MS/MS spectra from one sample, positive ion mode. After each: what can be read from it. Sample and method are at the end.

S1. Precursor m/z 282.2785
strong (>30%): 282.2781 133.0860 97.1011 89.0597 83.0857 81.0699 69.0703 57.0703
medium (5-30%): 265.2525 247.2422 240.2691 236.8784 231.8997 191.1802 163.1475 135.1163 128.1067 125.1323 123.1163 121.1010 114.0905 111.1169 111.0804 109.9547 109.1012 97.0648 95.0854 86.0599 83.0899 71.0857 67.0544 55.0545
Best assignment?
Composition C18H36NO+; not identified further. Estimated probability 1.00. Observed at 467 s.
Peak assignments: 282.2781 precursor | 265.2525 C18H33O+ (NH3 lost) | 247.2422 C18H31+ (H2O + NH3 lost) | 240.2691 C16H34N+ (C2H2O lost) | 135.1163 C10H15+ (C8H21NO lost) | 128.1067 C7H14NO+ (C11H22 lost) | 125.1323 C9H17+ (C9H19NO lost) | 123.1163 C9H15+ (C9H21NO lost) | 121.1010 C9H13+ (C9H23NO lost) | 114.0905 C6H12NO+ (C12H24 lost) | 111.1169 C8H15+ (C10H21NO lost) | 111.0804 C7H11O+ (C11H25N lost) | 109.1012 C8H13+ (C10H23NO lost) | 97.1011 C7H13+ (C11H23NO lost) | 97.0648 C6H9O+ (C12H27N lost) | 95.0854 C7H11+ (C11H25NO lost) | 86.0599 C4H8NO+ (C14H28 lost) | 83.0857 C6H11+ (C12H25NO lost) | 81.0699 C6H9+ | 71.0857 C5H11+ | 69.0703 C5H9+ | 67.0544 C5H7+ | 57.0703 C4H9+ | 55.0545 C4H7+

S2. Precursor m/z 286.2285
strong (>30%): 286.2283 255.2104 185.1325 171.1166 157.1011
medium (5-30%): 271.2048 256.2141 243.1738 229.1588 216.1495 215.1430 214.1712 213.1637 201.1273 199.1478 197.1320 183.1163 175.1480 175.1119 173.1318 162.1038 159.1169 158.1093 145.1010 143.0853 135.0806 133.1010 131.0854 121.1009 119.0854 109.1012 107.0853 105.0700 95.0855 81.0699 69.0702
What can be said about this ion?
Small ions: 171.1166 C13H15+, 159.1169 C12H15+, 157.1011 C12H13+, 145.1010 C11H13+, 143.0853 C11H11+, 133.1010 C10H13+, 131.0854 C10H11+, 121.1009 C9H13+, 119.0854 C9H11+, 109.1012 C8H13+, 107.0853 C8H11+, 105.0700 C8H9+, 95.0855 C7H11+, 81.0699 C6H9+, 69.0702 C5H9+. Observed at 468 s.

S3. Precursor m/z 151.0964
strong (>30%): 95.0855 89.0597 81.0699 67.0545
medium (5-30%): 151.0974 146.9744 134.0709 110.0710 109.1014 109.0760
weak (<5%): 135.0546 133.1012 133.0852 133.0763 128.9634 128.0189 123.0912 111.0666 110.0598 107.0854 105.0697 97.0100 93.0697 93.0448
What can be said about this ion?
Likely Triethylene glycol, OCCOCCOCCO (C6H14O4, [M+H]+). Estimated probability 0.80. Observed at 470 s.
Peak assignments: 151.0974 precursor | 89.0597 C4H9O2+ from *CCOCCO | 67.0545 C5H7+ (CH8O4 lost)
Structure candidates for C6H14O4 [M+H]+, most likely first: Triethylene glycol, OCCOCCOCCO 80% | other 20%

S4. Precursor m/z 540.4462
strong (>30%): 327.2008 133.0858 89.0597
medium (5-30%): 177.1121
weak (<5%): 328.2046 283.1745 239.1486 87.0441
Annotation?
Tentatively CCCCCCCCCCCCCCOCCOCCOCCOCCOCCOCCOCCO or a related isomer (C28H58O8, [M+NH4]+). Estimated probability 0.61. Observed at 466 s.
Peak assignments: 327.2008 C14H31O8+
Structure candidates for C28H58O8 [M+NH4]+, most likely first: CCCCCCCCCCCCCCOCCOCCOCCOCCOCCOCCOCCO 61% | other 39%

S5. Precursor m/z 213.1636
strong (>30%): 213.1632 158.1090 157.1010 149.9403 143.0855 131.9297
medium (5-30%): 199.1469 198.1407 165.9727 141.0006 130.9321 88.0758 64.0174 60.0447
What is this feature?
Composition C16H21+; not identified further. This scan alone may not settle the call. Observed at 467 s.

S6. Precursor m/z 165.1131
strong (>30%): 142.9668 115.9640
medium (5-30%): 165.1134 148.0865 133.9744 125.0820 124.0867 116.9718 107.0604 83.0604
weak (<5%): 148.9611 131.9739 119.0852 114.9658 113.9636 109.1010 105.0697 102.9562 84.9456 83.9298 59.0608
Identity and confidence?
Tentative composition C8H13N4+. Some main peaks are unassigned, so the spectrum may be mixed. Observed at 465 s.

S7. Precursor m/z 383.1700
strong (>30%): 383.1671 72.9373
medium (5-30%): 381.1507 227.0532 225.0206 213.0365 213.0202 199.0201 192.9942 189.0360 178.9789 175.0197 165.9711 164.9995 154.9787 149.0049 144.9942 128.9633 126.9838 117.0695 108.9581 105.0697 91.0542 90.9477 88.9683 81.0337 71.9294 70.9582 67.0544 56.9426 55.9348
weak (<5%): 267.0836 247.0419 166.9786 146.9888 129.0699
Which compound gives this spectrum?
Likely iron adduct ion: FeC13H33N3O6+. Estimated probability 0.82. Observed at 465 s.

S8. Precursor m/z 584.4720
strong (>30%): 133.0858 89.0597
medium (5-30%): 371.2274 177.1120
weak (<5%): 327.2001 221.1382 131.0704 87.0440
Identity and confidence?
Tentatively CCCCCCCCCCCCCCOCCOCCOCCOCCOCCOCCOCCOCCO or a related isomer (C30H62O9, [M+NH4]+). Estimated probability 0.60. Observed at 464 s.
Peak assignments: 371.2274 C16H35O9+ | 177.1120 C8H17O4+ | 133.0858 C6H13O3+ | 89.0597 C4H9O2+
Structure candidates for C30H62O9 [M+NH4]+, most likely first: CCCCCCCCCCCCCCOCCOCCOCCOCCOCCOCCOCCOCCO 60% | other 40%

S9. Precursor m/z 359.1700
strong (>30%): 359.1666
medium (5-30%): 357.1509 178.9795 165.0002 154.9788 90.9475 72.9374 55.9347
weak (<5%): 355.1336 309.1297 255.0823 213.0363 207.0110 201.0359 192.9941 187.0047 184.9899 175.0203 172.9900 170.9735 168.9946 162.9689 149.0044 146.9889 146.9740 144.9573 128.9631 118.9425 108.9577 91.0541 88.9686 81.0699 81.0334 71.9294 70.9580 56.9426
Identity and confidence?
Likely iron adduct ion: FeC17H35O2S+. Estimated probability 0.81. Observed at 471 s.

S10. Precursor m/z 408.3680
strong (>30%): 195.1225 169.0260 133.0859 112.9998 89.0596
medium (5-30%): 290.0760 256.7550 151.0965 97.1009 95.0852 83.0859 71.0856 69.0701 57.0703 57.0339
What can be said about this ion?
Tentative composition C22H50NO5+. Estimated probability 0.66. Observed at 471 s.
Peak assignments: 195.1225 C8H19O5+ | 151.0965 C6H15O4+ | 97.1009 C7H13+ | 95.0852 C7H11+ | 83.0859 C6H11+ | 71.0856 C5H11+ | 69.0701 C5H9+ | 57.0703 C4H9+ | 57.0339 C3H5O+
Structure candidates for C22H46O5 [M+NH4]+, most likely first: 2-[2-[2-(2-tetradecoxyethoxy)ethoxy]ethoxy]ethanol, CCCCCCCCCCCCCCOCCOCCOCCOCCO 28% | CCCCCCCCCCCCC(C)OCCOCCOCCOCCO (in silico) 3% | other 69%

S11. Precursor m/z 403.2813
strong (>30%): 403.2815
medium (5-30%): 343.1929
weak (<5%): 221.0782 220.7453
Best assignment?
Tentative composition C23H40NaO4+. This scan alone may not settle the call. Observed at 470 s.

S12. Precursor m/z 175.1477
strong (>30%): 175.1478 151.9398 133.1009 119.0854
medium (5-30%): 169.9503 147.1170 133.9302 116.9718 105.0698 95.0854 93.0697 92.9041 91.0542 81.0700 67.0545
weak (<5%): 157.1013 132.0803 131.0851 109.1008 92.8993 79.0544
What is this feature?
Composition C13H19+; not identified further. Estimated probability 1.00. Observed at 465 s.
Peak assignments: 175.1478 precursor | 147.1170 C11H15+ (C2H4 lost) | 133.1009 C10H13+ (C3H6 lost) | 131.0851 C10H11+ (C3H8 lost) | 119.0854 C9H11+ (C4H8 lost) | 109.1008 C8H13+ (C5H6 lost) | 105.0698 C8H9+ (C5H10 lost) | 95.0854 C7H11+ (C6H8 lost) | 93.0697 C7H9+ (C6H10 lost) | 91.0542 C7H7+ (C6H12 lost) | 81.0700 C6H9+ (C7H10 lost) | 79.0544 C6H7+ (C7H12 lost) | 67.0545 C5H7+ (C8H12 lost)

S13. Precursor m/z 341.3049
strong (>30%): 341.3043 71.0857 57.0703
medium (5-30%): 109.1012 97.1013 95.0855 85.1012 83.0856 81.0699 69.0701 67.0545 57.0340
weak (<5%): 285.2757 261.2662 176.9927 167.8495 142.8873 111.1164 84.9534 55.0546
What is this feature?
Probably MG 18:0, C21H42O4, as [M+H-H2O]+. Estimated probability 0.81. Observed at 468 s.
Peak assignments: 341.3043 precursor | 111.1164 C8H15+ | 109.1012 C8H13+ | 97.1013 C7H13+ | 95.0855 C7H11+ | 85.1012 C6H13+ | 83.0856 C6H11+ | 81.0699 C6H9+ | 71.0857 C5H11+ | 69.0701 C5H9+ | 67.0545 C5H7+ | 57.0703 C4H9+ | 57.0340 C3H5O+ | 55.0546 C4H7+

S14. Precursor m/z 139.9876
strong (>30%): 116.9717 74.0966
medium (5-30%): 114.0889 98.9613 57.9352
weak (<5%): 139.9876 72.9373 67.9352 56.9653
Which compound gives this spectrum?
Reads as inorganic or metal-containing ion. This scan alone may not settle the call. Estimated probability 0.78. Observed at 470 s.

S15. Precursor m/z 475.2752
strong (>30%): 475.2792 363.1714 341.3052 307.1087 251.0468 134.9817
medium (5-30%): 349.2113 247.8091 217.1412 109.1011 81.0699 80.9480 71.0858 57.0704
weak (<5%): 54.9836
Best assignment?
Small ions: 109.1011 C8H13+, 81.0699 C6H9+, 71.0858 C5H11+. Observed at 471 s.

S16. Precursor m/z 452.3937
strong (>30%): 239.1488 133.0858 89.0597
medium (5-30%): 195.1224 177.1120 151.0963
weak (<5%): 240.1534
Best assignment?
Likely CCCCCCCCCCCCCCOCCOCCOCCOCCOCCO or a close isomer (C24H50O6, [M+NH4]+). Estimated probability 0.75. Observed at 469 s.
Peak assignments: 239.1488 C10H23O6+ | 195.1224 C8H19O5+ | 151.0963 C6H15O4+
Structure candidates for C24H50O6 [M+NH4]+, most likely first: CCCCCCCCCCCCCCOCCOCCOCCOCCOCCO 75% | other 25%

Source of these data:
Organism: Mus musculus
Mass spectrometer: Q Exactive
Preparation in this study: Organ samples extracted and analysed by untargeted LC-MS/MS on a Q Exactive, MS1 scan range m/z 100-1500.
Sex: female
Material: lung
Project: ABX 3D Mouse Plates 22-28
